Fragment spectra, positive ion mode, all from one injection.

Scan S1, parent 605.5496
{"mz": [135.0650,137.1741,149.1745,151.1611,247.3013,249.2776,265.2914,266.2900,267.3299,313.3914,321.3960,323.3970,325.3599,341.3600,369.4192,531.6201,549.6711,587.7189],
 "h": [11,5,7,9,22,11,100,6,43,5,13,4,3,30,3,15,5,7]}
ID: Composition C39H73O4+; not identified further. This scan alone may not settle the call. RT 22.9 min.

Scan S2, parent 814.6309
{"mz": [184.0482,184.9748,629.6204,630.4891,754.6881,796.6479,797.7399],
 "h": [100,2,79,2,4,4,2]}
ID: Best ion formula, uncertain: C46H89NO8P+. RT 22.9 min.

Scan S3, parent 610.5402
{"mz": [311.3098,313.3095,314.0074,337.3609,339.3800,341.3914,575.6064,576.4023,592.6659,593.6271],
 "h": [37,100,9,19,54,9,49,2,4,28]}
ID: Best ion formula, uncertain: C37H72NO5+. RT 23.0 min.

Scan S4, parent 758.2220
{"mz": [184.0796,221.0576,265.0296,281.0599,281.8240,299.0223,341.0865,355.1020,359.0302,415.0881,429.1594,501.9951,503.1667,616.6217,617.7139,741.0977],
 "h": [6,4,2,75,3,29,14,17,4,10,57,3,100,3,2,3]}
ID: Likely siloxane background ion. This scan alone may not settle the call. (p = 0.93). RT 23.0 min.

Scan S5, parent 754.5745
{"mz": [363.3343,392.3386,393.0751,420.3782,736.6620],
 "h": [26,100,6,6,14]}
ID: Composition C43H81NO7P+; not identified further. This scan alone may not settle the call. RT 23.1 min.

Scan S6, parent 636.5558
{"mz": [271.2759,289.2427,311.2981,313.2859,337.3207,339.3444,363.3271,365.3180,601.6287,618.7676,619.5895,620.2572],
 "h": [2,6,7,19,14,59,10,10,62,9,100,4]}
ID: Composition C39H74NO5+; not identified further. This scan alone may not settle the call. Much of the strong signal is not assigned to this ion. RT 23.1 min.

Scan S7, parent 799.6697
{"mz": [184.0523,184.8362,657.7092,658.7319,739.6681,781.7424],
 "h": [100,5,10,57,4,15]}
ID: Probably PE-Cer 44:2;O2, C46H91N2O6P, as [M+H]+. This scan alone may not settle the call. (p = 0.83). RT 23.1 min.

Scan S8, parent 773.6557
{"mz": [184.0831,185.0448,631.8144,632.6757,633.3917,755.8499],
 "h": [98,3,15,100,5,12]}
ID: Best ion formula, uncertain: C44H90N2O6P+. This scan alone may not settle the call. RT 23.1 min.

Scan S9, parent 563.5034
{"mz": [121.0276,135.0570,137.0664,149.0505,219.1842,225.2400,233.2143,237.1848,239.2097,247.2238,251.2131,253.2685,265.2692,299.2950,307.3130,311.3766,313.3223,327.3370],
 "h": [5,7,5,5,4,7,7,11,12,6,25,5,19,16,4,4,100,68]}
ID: Composition C36H67O4+; not identified further. This scan alone may not settle the call. Much of the strong signal is not assigned to this ion. RT 23.1 min.

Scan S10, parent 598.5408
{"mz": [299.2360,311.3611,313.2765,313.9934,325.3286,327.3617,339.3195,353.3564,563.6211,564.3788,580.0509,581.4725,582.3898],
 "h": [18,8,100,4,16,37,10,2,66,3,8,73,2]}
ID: Best ion formula, uncertain: C36H72NO5+. RT 23.2 min.

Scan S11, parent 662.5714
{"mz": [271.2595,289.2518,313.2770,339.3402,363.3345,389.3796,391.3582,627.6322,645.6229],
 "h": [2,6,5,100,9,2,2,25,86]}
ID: Composition C41H76NO5+; not identified further. This scan alone may not settle the call. Much of the strong signal is not assigned to this ion. RT 23.4 min.

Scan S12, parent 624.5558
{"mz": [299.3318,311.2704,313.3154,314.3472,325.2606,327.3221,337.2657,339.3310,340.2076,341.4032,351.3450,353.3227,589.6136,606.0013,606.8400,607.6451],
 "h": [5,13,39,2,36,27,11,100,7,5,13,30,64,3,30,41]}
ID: Best ion formula, uncertain: C38H74NO5+. This scan alone may not settle the call. Much of the strong signal is not assigned to this ion. RT 23.4 min.

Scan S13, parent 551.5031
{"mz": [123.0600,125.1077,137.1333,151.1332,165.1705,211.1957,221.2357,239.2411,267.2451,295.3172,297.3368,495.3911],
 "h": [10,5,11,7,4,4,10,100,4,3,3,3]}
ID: Composition C35H67O4+; not identified further. This scan alone may not settle the call. Much of the strong signal is not assigned to this ion. RT 23.5 min.

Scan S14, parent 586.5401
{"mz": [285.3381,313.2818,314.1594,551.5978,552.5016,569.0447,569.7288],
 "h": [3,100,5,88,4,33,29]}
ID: Best ion formula, uncertain: C35H72NO5+. Much of the strong signal is not assigned to this ion. RT 23.5 min.

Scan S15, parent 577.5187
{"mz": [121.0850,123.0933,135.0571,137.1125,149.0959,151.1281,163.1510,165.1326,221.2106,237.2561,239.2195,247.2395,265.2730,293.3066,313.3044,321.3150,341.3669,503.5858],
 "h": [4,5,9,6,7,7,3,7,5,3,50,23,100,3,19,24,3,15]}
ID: Composition C37H69O4+; not identified further. This scan alone may not settle the call. Much of the strong signal is not assigned to this ion. RT 23.5 min.

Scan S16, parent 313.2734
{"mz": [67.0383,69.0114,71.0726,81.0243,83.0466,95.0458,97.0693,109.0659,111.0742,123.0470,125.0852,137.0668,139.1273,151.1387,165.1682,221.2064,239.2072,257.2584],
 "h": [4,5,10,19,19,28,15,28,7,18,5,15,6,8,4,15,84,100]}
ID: Best ion formula, uncertain: C19H37O3+. This scan alone may not settle the call. Much of the strong signal is not assigned to this ion. RT 23.5 min.

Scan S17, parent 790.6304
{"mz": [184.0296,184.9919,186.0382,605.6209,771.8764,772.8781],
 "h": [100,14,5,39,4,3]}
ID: Best ion formula, uncertain: C44H89NO8P+. This scan alone may not settle the call. RT 23.6 min.

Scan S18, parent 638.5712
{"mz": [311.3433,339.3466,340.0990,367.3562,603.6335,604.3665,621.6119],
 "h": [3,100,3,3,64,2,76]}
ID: Best ion formula, uncertain: C39H76NO5+. This scan alone may not settle the call. Much of the strong signal is not assigned to this ion. RT 23.6 min.

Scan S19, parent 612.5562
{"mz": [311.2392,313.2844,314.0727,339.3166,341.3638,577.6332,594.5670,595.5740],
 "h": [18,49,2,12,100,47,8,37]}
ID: Best ion formula, uncertain: C37H74NO5+. Much of the strong signal is not assigned to this ion. RT 23.8 min.

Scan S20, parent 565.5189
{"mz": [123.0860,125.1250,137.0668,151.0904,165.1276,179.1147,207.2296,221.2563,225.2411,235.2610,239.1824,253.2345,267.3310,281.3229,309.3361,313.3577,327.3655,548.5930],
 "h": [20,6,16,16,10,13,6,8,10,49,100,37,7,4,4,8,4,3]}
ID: Composition C36H69O4+; not identified further. This scan alone may not settle the call. RT 23.9 min.

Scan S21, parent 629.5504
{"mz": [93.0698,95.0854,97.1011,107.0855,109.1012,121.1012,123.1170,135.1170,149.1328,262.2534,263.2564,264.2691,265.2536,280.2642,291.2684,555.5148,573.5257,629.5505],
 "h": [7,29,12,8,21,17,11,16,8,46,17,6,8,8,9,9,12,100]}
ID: Best ion formula, uncertain: C41H73O4+. (p = 0.55). RT 23.9 min.
Assigned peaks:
  629.5505 = precursor
  573.5257 = C38H69O3+ (C3H4O lost)
  555.5148 = C38H67O2+ (C3H6O2 lost)
  291.2684 = C20H35O+
  265.2536 = C18H33O+
  149.1328 = C11H17+
  135.1170 = C10H15+
  123.1170 = C9H15+
  121.1012 = C9H13+
  109.1012 = C8H13+
  107.0855 = C8H11+
  97.1011 = C7H13+
  95.0854 = C7H11+
  93.0698 = C7H9+

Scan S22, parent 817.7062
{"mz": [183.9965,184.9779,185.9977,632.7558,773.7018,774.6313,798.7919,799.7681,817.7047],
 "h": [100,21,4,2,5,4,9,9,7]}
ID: Best ion formula, uncertain: C47H96N2O6P+. The selected precursor is its M+2 isotope peak. RT 24.0 min.

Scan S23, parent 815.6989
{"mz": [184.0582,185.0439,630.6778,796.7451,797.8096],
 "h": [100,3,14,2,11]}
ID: Best ion formula, uncertain: C47H96N2O6P+. Much of the strong signal is not assigned to this ion. RT 24.0 min.

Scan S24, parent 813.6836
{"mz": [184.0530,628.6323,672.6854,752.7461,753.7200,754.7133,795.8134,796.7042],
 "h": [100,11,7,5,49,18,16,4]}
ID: Best ion formula, uncertain: C47H94N2O6P+. This scan alone may not settle the call. (p = 0.70). RT 24.0 min.

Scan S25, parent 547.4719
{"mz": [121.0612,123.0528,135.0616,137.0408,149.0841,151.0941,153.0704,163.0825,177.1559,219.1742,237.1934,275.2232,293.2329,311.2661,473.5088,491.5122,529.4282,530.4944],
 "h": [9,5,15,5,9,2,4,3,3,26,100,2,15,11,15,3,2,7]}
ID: Composition C35H63O4+; not identified further. This scan alone may not settle the call. Much of the strong signal is not assigned to this ion. RT 24.1 min.

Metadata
Organism: Homo sapiens
Mass spectrometer: LTQ Orbitrap Velos
Study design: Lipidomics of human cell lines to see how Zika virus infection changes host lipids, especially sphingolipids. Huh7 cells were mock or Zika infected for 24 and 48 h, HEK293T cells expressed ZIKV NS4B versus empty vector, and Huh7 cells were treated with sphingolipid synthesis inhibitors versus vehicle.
Strain: Huh7 cell line
Dose: 30 uM
Time: 72 h
Material: cultured cells (lipid extract)
Method: positive ion mode lipidomics, LC-MS/MS
Study: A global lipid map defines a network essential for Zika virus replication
Tags: lipidomics, Zika virus
Accession: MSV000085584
